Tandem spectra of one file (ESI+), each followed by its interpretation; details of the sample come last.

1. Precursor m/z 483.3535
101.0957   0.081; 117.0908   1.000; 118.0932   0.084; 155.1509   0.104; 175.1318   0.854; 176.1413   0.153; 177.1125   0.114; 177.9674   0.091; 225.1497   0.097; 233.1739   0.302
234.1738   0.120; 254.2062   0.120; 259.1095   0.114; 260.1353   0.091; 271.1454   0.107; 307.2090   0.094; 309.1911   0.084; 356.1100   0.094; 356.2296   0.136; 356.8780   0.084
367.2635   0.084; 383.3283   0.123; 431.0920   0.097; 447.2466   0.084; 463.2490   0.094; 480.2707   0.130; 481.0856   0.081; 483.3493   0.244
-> [M+H]+ of C24H50O9, probably PPG (8), CC(O)COC(C)COC(C)COC(C)COC(C)COC(C)COC(C)COC(C)CO. Likely class: Organooxygen compounds. Retention 4.5 min.
Possible structures for C24H50O9 [M+H]+ (probability): 83% PPG (8), CC(O)COC(C)COC(C)COC(C)COC(C)COC(C)COC(C)COC(C)CO | 4% CC(O)COC(C)COC(C)COC(C)COCC(C)OCC(C)OCC(C)OCC(C)O | 13% not listed

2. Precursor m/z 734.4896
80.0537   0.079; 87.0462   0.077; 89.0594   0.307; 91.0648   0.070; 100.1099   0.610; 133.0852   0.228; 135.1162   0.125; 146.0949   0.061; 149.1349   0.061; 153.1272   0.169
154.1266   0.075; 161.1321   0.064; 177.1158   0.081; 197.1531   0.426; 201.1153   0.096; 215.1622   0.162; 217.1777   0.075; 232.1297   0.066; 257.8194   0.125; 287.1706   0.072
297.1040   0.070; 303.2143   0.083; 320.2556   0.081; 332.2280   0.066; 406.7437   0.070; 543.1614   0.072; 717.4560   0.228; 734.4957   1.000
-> Fragments with one fitting formula: 161.1321 C12H17+, 135.1162 C10H15+, 89.0594 C4H9O2+. Possible markers: 89.0594 (polyethylene glycol unit). Retention 4.5 min.

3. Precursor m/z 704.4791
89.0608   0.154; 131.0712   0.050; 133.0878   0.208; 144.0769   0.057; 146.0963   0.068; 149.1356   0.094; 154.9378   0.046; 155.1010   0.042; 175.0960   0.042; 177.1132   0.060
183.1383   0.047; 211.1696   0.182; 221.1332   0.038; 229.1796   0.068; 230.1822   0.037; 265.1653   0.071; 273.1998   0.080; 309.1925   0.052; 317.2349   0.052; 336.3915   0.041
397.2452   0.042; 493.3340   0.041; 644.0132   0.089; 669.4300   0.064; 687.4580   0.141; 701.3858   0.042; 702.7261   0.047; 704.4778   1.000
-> Fragments with one fitting formula: 146.0963 C10H12N+. Retention 4.7 min.

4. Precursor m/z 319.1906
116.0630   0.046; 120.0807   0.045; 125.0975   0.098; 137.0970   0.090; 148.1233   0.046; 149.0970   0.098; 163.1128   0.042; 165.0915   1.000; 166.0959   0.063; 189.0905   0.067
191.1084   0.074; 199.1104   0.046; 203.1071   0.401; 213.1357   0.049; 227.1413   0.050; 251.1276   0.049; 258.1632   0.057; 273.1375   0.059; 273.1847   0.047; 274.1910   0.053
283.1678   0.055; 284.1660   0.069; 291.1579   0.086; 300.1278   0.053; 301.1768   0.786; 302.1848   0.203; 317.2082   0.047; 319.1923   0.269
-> Assigned ions: 291.1579 C17H23O4+, 283.1678 C19H23O2+, 227.1413 C16H19O+, 203.1071 C13H15O2+, 189.0905 C12H13O2+, 165.0915 C10H13O2+. Ion C19H27O4+, likely [M+H]+ of C19H26O4; structure open. Retention 4.8 min.

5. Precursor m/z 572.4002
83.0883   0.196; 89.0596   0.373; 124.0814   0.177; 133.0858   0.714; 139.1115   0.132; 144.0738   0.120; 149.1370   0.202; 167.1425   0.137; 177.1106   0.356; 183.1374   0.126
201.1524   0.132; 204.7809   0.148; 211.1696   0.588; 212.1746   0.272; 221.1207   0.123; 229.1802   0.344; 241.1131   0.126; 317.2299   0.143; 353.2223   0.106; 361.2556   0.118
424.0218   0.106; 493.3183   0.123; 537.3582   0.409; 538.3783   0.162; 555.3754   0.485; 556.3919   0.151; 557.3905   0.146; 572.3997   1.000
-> Fragments with one fitting formula: 89.0596 C4H9O2+. Possible markers: 89.0596 (polyethylene glycol unit). Retention 4.6 min.

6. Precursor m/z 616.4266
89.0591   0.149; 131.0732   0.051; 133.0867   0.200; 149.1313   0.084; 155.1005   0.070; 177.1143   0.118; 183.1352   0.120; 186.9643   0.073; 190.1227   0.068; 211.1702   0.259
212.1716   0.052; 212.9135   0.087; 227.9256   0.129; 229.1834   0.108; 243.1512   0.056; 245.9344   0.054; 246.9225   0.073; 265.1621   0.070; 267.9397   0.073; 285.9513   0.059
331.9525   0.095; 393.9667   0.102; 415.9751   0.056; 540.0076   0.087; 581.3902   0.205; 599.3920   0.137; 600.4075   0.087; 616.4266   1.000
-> Precursor loses H2O + NH3 to 581.3902. Fragments with one fitting formula: 149.1313 C11H17+, 89.0591 C4H9O2+. Possible markers: 89.0591 (polyethylene glycol unit). Retention 4.7 min.

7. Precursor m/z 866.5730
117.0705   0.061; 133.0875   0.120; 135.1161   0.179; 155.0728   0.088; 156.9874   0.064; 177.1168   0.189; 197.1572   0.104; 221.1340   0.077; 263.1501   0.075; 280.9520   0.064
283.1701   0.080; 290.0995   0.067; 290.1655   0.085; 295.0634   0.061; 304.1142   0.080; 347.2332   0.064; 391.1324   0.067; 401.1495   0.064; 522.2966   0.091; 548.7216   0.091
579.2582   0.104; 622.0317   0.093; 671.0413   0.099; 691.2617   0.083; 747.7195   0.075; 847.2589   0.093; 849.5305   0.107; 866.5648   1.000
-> Tentative composition C40H84NO18+. Another ion of the same compound would help confirm this. Retention 4.6 min.

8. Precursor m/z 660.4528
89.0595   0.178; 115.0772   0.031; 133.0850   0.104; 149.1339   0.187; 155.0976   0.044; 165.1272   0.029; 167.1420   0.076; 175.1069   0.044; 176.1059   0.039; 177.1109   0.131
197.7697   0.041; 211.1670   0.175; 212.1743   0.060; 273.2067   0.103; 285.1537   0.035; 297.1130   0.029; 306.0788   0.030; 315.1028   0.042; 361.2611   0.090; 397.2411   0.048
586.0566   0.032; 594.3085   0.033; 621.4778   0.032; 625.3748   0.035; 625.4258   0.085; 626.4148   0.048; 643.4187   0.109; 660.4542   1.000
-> Fragments with one fitting formula: 89.0595 C4H9O2+. Possible markers: 89.0595 (polyethylene glycol unit). Retention 4.7 min.

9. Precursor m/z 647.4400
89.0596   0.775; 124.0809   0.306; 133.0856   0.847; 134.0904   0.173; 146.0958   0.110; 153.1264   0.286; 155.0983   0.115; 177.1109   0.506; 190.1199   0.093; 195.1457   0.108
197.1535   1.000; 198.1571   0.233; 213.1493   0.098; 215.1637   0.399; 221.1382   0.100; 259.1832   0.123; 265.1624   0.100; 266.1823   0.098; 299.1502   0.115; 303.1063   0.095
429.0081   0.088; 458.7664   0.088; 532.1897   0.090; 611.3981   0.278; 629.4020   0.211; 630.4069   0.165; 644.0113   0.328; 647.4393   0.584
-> Fragments with one fitting formula: 146.0958 C10H12N+, 89.0596 C4H9O2+. Possible markers: 89.0596 (polyethylene glycol unit). Retention 4.5 min.

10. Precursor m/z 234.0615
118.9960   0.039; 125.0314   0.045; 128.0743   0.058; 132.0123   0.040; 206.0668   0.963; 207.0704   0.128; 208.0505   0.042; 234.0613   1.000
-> Precursor loses CO to 206.0668. Retention 4.6 min.

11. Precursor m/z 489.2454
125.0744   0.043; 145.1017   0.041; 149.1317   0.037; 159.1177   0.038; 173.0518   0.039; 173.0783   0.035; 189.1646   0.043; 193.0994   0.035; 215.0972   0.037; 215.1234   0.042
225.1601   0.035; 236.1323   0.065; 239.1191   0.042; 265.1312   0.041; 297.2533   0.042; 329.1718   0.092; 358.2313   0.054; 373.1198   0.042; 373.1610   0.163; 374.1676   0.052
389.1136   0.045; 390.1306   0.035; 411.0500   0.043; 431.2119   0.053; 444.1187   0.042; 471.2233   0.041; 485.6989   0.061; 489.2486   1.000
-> Fragments with one fitting formula: 149.1317 C11H17+, 145.1017 C11H13+. Retention 4.5 min.

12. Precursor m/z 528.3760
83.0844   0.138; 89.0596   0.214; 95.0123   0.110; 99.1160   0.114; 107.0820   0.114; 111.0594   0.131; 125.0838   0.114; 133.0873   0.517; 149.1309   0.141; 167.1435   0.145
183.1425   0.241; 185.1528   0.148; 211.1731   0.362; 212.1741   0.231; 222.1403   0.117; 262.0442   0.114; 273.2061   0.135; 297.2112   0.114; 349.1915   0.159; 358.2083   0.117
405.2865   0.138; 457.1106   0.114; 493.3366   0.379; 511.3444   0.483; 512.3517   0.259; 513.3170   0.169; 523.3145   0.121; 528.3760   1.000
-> Precursor loses H2O + NH3 to 493.3366. Fragments with one fitting formula: 167.1435 C11H19O+, 99.1160 C7H15+, 95.0123 C5H3O2+, 89.0596 C4H9O2+, 83.0844 C6H11+. Possible markers: 89.0596 (polyethylene glycol unit). Retention 4.6 min.

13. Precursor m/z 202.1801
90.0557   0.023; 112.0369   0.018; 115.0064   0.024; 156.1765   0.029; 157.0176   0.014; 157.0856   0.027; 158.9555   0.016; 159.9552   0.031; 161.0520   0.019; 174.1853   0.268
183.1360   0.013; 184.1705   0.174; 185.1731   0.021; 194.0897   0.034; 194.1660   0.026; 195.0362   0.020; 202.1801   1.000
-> Precursor loses CO to 174.1853. Assigned ions: 174.1853 C10H24NO+, 90.0557 C3H8NO2+. Ion C11H24NO2+, likely [M+H]+ of C11H23NO2; structure open. Retention 4.5 min.

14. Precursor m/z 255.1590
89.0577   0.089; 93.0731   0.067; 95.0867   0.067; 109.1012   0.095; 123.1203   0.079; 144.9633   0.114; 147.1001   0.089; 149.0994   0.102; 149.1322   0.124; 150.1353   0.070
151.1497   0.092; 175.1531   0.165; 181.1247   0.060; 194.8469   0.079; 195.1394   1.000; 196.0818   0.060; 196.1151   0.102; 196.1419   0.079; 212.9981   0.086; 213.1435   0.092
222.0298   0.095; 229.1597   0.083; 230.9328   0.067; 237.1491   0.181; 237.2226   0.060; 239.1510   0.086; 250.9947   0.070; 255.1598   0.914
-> Precursor loses H2O to 237.1491. Peaks explained: 237.1491 C14H21O3+, 149.1322 C11H17+, 109.1012 C8H13+. Tentative composition C14H23O4+. Retention 4.6 min.

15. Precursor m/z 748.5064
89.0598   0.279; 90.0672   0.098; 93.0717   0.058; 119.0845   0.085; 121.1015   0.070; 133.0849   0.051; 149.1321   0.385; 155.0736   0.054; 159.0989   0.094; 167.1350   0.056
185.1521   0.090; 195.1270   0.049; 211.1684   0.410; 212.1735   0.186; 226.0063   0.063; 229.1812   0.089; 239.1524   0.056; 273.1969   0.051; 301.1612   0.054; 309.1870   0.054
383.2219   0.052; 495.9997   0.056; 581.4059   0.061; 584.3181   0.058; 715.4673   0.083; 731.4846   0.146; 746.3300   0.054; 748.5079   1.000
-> Fragments with one fitting formula: 149.1321 C11H17+, 121.1015 C9H13+, 119.0845 C9H11+, 89.0598 C4H9O2+. Possible markers: 89.0598 (polyethylene glycol unit). Retention 4.7 min.

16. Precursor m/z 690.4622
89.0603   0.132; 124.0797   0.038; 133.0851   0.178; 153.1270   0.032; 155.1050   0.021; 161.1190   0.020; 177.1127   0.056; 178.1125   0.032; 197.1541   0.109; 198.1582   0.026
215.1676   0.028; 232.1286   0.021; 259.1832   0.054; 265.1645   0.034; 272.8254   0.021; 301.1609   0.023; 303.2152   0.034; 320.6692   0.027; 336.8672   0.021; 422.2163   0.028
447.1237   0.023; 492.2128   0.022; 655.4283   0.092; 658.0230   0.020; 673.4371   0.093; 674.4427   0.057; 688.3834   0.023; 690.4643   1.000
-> Precursor loses NH3 to 673.4371. Fragments: 197.1541 C12H21O2+, 89.0603 C4H9O2+. Tentative composition C32H68NO14+. Retention 4.5 min.

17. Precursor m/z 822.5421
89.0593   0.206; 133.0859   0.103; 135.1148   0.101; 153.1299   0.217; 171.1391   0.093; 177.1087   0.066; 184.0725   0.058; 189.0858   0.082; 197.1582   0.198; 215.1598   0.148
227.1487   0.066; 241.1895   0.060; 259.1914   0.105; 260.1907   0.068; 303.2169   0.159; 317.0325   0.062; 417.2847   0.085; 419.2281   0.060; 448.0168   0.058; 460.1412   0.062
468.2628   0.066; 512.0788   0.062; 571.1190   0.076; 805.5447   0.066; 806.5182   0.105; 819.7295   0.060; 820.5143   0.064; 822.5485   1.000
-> Fragments with one fitting formula: 89.0593 C4H9O2+. Possible markers: 89.0593 (polyethylene glycol unit). Retention 4.5 min.

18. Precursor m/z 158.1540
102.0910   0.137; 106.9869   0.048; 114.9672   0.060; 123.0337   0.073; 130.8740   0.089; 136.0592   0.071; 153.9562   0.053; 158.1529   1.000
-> Precursor loses C4H8 to 102.0910. Ion C9H20NO+, likely [M+H]+ of C9H19NO; structure open. Retention 4.5 min.

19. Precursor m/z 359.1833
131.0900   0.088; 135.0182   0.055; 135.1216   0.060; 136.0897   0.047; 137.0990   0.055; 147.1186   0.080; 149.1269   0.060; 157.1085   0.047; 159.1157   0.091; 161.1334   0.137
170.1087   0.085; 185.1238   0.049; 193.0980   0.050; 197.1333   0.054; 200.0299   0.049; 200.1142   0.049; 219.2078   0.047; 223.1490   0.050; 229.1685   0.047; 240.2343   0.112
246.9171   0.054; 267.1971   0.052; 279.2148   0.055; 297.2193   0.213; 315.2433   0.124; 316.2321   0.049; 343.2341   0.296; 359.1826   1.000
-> Tentative composition C21H27O5+. This scan alone may not settle the call. Retention 4.8 min.

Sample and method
Source: Homo sapiens
MS platform: maXis impact HD
Preparation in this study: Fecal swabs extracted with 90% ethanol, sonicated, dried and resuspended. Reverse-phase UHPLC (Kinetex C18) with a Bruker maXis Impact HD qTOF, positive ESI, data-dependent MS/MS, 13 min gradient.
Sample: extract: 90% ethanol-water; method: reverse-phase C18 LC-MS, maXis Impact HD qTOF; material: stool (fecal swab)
Project: American Gut Phase 1 - Metabolomics
Keywords: human, stool, fecal, metabolome
